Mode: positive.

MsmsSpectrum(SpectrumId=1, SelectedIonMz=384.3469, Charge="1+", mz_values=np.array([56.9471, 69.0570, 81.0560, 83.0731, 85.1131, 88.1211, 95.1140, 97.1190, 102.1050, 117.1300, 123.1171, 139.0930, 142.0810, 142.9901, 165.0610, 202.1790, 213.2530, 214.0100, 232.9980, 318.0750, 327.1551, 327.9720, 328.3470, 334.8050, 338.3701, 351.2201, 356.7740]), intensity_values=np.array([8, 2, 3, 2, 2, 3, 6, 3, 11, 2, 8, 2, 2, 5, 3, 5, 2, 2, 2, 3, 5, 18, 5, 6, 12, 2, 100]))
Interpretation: Best ion formula, uncertain: C23H46NO3+. Much of the strong signal is not assigned to this ion. Retention 35.7 min.

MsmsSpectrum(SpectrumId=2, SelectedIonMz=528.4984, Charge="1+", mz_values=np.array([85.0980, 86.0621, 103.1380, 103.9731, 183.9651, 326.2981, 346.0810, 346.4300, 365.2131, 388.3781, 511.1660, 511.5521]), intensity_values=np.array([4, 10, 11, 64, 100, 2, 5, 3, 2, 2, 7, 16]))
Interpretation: Best ion formula, uncertain: C32H66NO4+. Much of the strong signal is not assigned to this ion. Retention 35.7 min.

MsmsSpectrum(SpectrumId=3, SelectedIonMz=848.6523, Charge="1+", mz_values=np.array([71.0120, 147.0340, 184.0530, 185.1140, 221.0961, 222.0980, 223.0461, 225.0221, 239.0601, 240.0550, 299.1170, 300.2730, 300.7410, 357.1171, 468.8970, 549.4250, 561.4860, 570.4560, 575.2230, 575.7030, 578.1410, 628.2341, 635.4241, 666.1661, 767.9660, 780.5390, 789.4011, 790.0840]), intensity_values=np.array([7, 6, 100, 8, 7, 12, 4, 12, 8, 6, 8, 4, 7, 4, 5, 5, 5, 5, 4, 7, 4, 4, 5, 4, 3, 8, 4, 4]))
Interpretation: Best ion formula, uncertain: C50H91NO7P+. A better scan would help confirm this. Retention 35.7 min.

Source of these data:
Organism or sample type: Homo sapiens
MS platform: Orbitrap Eclipse
This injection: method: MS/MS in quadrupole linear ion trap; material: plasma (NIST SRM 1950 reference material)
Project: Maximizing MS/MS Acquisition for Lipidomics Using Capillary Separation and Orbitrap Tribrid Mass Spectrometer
